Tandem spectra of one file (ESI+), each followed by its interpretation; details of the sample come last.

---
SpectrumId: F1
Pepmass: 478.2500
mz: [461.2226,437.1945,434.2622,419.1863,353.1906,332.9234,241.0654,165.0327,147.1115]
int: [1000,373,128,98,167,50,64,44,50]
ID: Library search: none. No confident formula. Precursor loses NH3 to 461.2226, CO2 to 434.2622. RT 1.0 min.

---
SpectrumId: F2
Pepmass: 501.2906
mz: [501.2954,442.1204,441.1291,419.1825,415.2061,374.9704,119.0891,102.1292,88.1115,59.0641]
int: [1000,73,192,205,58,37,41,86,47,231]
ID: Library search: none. No confident formula. Low-mass fragments fit 88.1115 C5H14N+. RT 1.0 min.

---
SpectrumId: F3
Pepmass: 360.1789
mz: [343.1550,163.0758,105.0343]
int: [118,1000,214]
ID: Tentatively Di(propylene glycol) dibenzoate, CC(COCC(C)OC(=O)c1ccccc1)OC(=O)c1ccccc1 or a related isomer (C20H22O5, [M+NH4]+). Confidence 0.58. RT 1.0 min.
Possible structures for C20H22O5 [M+NH4]+ (probability): Di(propylene glycol) dibenzoate, CC(COCC(C)OC(=O)c1ccccc1)OC(=O)c1ccccc1: 0.40; 3-(3-benzoyloxypropoxy)propyl benzoate, O=C(OCCCOCCCOC(=O)c1ccccc1)c1ccccc1: 0.08; 2-(2-benzoyloxypropoxy)propyl benzoate, CC(COC(=O)c1ccccc1)OCC(C)OC(=O)c1ccccc1: 0.04; 2-(1-benzoyloxypropan-2-yloxy)propyl benzoate, CC(COC(=O)c1ccccc1)OC(C)COC(=O)c1ccccc1: 0.03; none of these: 0.45
Peak formulas, by exact mass: m/z 343.1550 C20H23O5+ loss of NH3; m/z 163.0758 C10H11O2+ loss of C10H15NO3; m/z 105.0343 C7H5O+

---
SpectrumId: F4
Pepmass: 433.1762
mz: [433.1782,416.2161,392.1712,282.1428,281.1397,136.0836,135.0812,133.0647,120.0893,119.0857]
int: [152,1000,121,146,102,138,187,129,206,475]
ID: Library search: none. No confident formula. Low-mass fragments fit 135.0812 C9H11O+, 119.0857 C9H11+. RT 1.0 min.

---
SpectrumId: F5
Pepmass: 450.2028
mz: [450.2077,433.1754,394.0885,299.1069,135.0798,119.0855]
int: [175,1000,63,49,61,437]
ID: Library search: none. Formula candidates: C25H28N3O5+, score 0.36; C23H33NO6P+, score 0.19; C20H33N3NaO5S+, score 0.12. Low-mass fragments fit 119.0855 C9H11+. RT 1.0 min.

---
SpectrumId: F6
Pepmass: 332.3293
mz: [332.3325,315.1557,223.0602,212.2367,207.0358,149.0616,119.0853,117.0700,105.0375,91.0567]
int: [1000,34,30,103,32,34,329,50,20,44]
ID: Tentatively dodecyl-[(4-ethylphenyl)methyl]-dimethylazanium, CCCCCCCCCCCC[N+](C)(C)Cc1ccc(CC)cc1 or a related isomer (C23H42N, [M]+). A better scan would help confirm this. Confidence 0.54. RT 1.0 min.
Possible structures for C23H42N [M]+ (probability): dodecyl-[(4-ethylphenyl)methyl]-dimethylazanium, CCCCCCCCCCCC[N+](C)(C)Cc1ccc(CC)cc1: 0.54; none of these: 0.46
Peak formulas, by exact mass: m/z 332.3325 C23H42N+ (precursor); m/z 212.2367 C14H30N+ loss of C9H12; m/z 119.0853 C9H11+; m/z 117.0700 C9H9+

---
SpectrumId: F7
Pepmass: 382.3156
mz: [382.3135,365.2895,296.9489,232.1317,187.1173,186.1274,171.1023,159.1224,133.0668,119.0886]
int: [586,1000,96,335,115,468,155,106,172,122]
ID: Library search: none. No confident formula. Precursor loses NH3 to 365.2895. Low-mass fragments fit 171.1023 C9H15O3+. RT 1.0 min.

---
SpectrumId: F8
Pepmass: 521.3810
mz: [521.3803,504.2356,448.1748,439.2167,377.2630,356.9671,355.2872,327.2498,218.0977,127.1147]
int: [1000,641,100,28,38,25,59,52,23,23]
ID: Ion formula probably C29H54NaO6+. Another ion of the same compound would help confirm this. RT 1.0 min.

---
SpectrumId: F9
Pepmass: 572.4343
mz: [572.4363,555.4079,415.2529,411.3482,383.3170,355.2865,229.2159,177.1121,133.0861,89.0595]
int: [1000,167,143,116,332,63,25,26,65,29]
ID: Ion C28H62NO10+, likely [M+NH4]+ of C28H58O10; structure open. Likely class: Organooxygen compounds. Confidence 0.91. RT 1.1 min.
Possible structures for C28H58O10 [M+NH4]+ (probability): CCCCCCCCCCOCCOCCOCCOCCOCCOCCOCCOCCOCCO: 0.41; CC(C)CCCCCCCOCCOCCOCCOCCOCCOCCOCCOCCOCCO: 0.05; CCCCCCC(CCC)OCCOCCOCCOCCOCCOCCOCCOCCOCCO: 0.04; CCCCCCCCC(C)OCCOCCOCCOCCOCCOCCOCCOCCOCCO (in silico): 0.03; none of these: 0.47
Peak formulas, by exact mass: m/z 572.4363 C28H62NO10+ (precursor); m/z 555.4079 C28H59O10+ loss of NH3; m/z 415.2529 C18H39O10+ loss of C10H23N; m/z 411.3482 C25H47O4+ loss of C3H15NO6; m/z 229.2159 C14H29O2+; m/z 177.1121 C8H17O4+; m/z 133.0861 C6H13O3+; m/z 89.0595 C4H9O2+

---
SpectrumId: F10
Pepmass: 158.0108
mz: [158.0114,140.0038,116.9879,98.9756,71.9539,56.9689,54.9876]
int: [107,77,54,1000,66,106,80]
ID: Likely inorganic or metal-containing ion. Confidence 0.80. RT 1.1 min.

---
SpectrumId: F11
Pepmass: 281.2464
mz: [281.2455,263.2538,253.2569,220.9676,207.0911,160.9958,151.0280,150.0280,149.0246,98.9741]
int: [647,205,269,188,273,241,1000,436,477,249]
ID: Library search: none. No confident formula. RT 1.1 min.

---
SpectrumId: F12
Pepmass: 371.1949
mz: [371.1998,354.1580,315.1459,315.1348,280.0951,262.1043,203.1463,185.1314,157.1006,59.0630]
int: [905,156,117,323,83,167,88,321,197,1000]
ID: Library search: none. No confident formula. Precursor loses C4H8 to 315.1348. Low-mass fragments fit 157.1006 C12H13+. RT 1.1 min.

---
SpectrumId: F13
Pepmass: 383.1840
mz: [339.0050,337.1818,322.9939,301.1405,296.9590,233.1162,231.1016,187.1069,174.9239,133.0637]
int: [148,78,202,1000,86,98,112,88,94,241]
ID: Ion formula probably C23H27O5+. RT 1.1 min.

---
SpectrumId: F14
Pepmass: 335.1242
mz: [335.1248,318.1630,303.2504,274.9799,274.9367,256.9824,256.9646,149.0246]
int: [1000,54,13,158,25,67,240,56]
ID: Ion formula probably C19H20NaO4+. RT 1.1 min.

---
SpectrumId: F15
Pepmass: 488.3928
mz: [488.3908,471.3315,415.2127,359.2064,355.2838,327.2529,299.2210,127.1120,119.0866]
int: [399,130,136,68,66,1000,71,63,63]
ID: Ion formula probably C27H54NO6+. RT 1.1 min.
Peak formulas, by exact mass: m/z 488.3908 C27H54NO6+ (precursor); m/z 355.2838 C21H39O4+ loss of C6H15NO2; m/z 327.2529 C19H35O4+ loss of C8H19NO2; m/z 299.2210 C17H31O4+ loss of C10H23NO2; m/z 127.1120 C8H15O+; m/z 119.0866 C9H11+

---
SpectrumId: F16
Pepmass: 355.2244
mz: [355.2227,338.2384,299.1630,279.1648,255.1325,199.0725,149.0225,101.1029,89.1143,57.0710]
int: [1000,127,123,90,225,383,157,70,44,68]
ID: Ion formula probably C21H32NaO3+. A better scan would help confirm this. RT 1.2 min.

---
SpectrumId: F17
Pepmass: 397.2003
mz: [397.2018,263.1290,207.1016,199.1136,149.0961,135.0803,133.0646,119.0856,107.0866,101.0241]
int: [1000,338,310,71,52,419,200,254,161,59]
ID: Ion formula probably C24H29O5+. Confidence 0.58. RT 1.2 min.
Possible structures for C24H30O6 [M+H-H2O]+ (probability): Dimethyldibenzylidene sorbitol, Cc1ccc(C2OC3COC(c4ccc(C)c(C)c4)OC3C(C(O)CO)O2)cc1C: 0.10; Cc1cc(C)cc(C2OC3COC(c4cc(C)cc(C)c4)OC3C(C(O)CO)O2)c1: 0.03; none of these: 0.87
Peak formulas, by exact mass: m/z 397.2018 C24H29O5+ (precursor); m/z 263.1290 C15H19O4+ loss of C9H10O; m/z 207.1016 C12H15O3+ loss of C12H14O2; m/z 149.0961 C10H13O+; m/z 135.0803 C9H11O+; m/z 133.0646 C9H9O+; m/z 119.0856 C9H11+; m/z 107.0866 C8H11+; m/z 101.0241 C4H5O3+

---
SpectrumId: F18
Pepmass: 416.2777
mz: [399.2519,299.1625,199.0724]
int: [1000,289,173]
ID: Ion formula probably C18H43NO7P+. Another ion of the same compound would help confirm this. Confidence 0.58. RT 1.2 min.
Peak formulas, by exact mass: m/z 399.2519 C18H40O7P+ loss of NH3; m/z 299.1625 C12H28O6P+ loss of C6H15NO; m/z 199.0724 C6H16O5P+

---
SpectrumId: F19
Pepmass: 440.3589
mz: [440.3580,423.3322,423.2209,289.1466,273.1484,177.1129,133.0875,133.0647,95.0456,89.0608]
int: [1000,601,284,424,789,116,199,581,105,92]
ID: Ion formula probably C22H50NO7+. A better scan would help confirm this. RT 1.2 min.

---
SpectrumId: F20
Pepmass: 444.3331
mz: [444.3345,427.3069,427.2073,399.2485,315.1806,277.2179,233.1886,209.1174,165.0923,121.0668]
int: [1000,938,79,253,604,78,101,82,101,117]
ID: Likely CC(C)(C)CC(C)(C)c1ccc(OCCOCCOCCOCCOCCO)cc1 (C24H42O6, [M+NH4]+). Likely class: Benzene and substituted derivatives. Confidence 0.77. RT 1.2 min.
Possible structures for C24H42O6 [M+NH4]+ (probability): CC(C)(C)CC(C)(C)c1ccc(OCCOCCOCCOCCOCCO)cc1: 0.77; none of these: 0.23
Peak formulas, by exact mass: m/z 444.3345 C24H46NO6+ (precursor); m/z 427.3069 C24H43O6+ loss of NH3; m/z 315.1806 C16H27O6+ (piece *c1ccc(OCCOCCOCCOCCOCCO)cc1); m/z 209.1174 C12H17O3+

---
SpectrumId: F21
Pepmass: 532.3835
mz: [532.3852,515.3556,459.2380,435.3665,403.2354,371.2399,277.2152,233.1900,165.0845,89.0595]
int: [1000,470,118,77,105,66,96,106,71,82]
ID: Ion formula probably C28H54NO8+. Confidence 0.53. RT 1.2 min.
Possible structures for C28H50O8 [M+NH4]+ (probability): CCCCCCCCc1ccc(OCCOCCOCCOCCOCCOCCOCCO)cc1: 0.14; none of these: 0.86
Peak formulas, by exact mass: m/z 532.3852 C28H54NO8+ (precursor); m/z 515.3556 C28H51O8+ loss of NH3; m/z 435.3665 C24H51O6+ loss of C4H3NO2; m/z 403.2354 C20H35O8+ loss of C8H19N; m/z 277.2152 C18H29O2+; m/z 233.1900 C16H25O+

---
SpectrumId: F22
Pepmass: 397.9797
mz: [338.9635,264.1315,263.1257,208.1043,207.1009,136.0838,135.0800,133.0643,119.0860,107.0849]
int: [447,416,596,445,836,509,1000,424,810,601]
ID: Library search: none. No confident formula. Low-mass fragments fit 119.0860 C9H11+, 107.0849 C8H11+. RT 1.2 min.

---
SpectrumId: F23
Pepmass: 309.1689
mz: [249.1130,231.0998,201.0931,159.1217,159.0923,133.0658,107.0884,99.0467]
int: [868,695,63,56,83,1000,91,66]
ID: Ion formula probably C17H25O5+. A better scan would help confirm this. Confidence 0.73. RT 1.3 min.
Peak formulas, by exact mass: m/z 249.1130 C14H17O4+ loss of C3H8O; m/z 133.0658 C9H9O+ loss of C8H16O4

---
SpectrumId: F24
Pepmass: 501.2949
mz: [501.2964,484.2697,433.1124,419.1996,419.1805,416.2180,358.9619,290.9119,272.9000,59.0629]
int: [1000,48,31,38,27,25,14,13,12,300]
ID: Ion formula probably C28H41N2O6+. Another ion of the same compound would help confirm this. RT 1.3 min.

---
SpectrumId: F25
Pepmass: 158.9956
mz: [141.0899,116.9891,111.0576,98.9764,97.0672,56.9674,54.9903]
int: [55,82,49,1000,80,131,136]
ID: Likely inorganic or metal-containing ion. Confidence 0.80. RT 1.4 min.

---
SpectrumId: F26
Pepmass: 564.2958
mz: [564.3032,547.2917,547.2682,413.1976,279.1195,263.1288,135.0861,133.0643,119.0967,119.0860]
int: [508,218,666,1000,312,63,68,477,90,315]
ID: Ion formula probably C33H42NO7+. Confidence 0.77. RT 1.4 min.
Peak formulas, by exact mass: m/z 547.2917 C33H41NO6+•; m/z 547.2682 C33H39O7+ loss of NH3; m/z 413.1976 C24H29O6+ loss of C9H13NO; m/z 263.1288 C15H19O4+; m/z 133.0643 C9H9O+; m/z 119.0860 C9H11+

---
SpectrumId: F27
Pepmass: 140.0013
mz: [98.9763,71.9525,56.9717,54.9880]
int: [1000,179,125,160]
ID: Likely inorganic or metal-containing ion. Confidence 0.80. RT 1.4 min.

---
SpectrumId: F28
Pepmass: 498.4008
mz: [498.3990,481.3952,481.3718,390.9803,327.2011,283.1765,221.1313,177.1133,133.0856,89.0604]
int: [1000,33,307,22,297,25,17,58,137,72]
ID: Ion C25H56NO8+, likely [M+NH4]+ of C25H52O8; structure open. Likely class: Organooxygen compounds. Confidence 0.97. RT 1.4 min.
Possible structures for C25H52O8 [M+NH4]+ (probability): CCCCCCCCCCCOCCOCCOCCOCCOCCOCCOCCO: 0.30; CCCCCCCCCC(C)OCCOCCOCCOCCOCCOCCOCCO (in silico): 0.06; none of these: 0.64
Peak formulas, by exact mass: m/z 498.3990 C25H56NO8+ (precursor); m/z 481.3718 C25H53O8+ loss of NH3; m/z 327.2011 C14H31O8+ loss of C11H25N; m/z 283.1765 C12H27O7+; m/z 177.1133 C8H17O4+; m/z 133.0856 C6H13O3+; m/z 89.0604 C4H9O2+

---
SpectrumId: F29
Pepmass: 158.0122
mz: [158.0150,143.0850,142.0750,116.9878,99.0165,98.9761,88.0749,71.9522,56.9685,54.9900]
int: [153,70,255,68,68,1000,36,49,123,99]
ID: Likely inorganic or metal-containing ion. Confidence 0.80. RT 1.5 min.

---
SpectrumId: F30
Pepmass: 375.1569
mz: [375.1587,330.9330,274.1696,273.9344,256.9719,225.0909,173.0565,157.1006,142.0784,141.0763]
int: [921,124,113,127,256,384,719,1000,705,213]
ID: Ion C22H24NaO4+, likely [M+Na]+ of C22H24O4; structure open. Confidence 0.75. RT 1.5 min.
Peak formulas, by exact mass: m/z 375.1587 C22H24NaO4+ (precursor); m/z 225.0909 C15H13O2+ loss of C7H11NaO2; m/z 173.0565 C9H10NaO2+; m/z 157.1006 C12H13+; m/z 142.0784 C11H10+•

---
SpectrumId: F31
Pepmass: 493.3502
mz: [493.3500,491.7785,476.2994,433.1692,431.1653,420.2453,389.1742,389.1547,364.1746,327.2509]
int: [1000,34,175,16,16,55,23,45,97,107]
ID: Ion formula C27H50NaO6+; adduct and structure open. A better scan would help confirm this. RT 1.5 min.

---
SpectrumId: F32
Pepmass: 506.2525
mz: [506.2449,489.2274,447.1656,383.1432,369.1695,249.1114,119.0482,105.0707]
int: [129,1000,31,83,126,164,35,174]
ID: Ion formula probably C30H36NO6+. Confidence 0.57. RT 1.5 min.
Peak formulas, by exact mass: m/z 489.2274 C30H33O6+ loss of NH3; m/z 369.1695 C22H25O5+ loss of C8H11NO; m/z 249.1114 C14H17O4+; m/z 105.0707 C8H9+

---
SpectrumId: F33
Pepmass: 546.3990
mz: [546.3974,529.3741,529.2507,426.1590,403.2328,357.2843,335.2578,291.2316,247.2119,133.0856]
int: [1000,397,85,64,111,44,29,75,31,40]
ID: Ion C29H56NO8+, likely [M+NH4]+ of C29H52O8; structure open. Likely class: Benzene and substituted derivatives. A better scan would help confirm this. Confidence 0.93. RT 1.5 min.
Possible structures for C29H52O8 [M+NH4]+ (probability): CCCCCCC(C)(C)c1ccc(OCCOCCOCCOCCOCCOCCOCCO)cc1: 0.28; CCCCCCCCCc1ccc(OCCOCCOCCOCCOCCOCCOCCO)cc1: 0.13; CCC(C)CCC(CC)c1ccc(OCCOCCOCCOCCOCCOCCOCCO)cc1: 0.04; CC(C)CCCCCCc1ccc(OCCOCCOCCOCCOCCOCCOCCO)cc1: 0.04; none of these: 0.51
Peak formulas, by exact mass: m/z 546.3974 C29H56NO8+ (precursor); m/z 529.3741 C29H53O8+ loss of NH3; m/z 403.2328 C20H35O8+ loss of C9H21N; m/z 291.2316 C19H31O2+

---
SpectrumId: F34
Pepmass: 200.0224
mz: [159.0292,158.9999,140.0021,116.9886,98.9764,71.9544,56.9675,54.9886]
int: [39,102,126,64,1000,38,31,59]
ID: Reads as calcium adduct ion (CaC6H10NO4+). Confidence 0.80. RT 1.5 min.

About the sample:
Organism or sample type: Homo sapiens
This injection: clinical group: retinal detachment; material: vitreous body; method: positive mode
Study: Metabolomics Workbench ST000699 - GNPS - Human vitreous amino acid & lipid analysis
Keywords: Metabolomics Workbench, ST000699, MS analysis
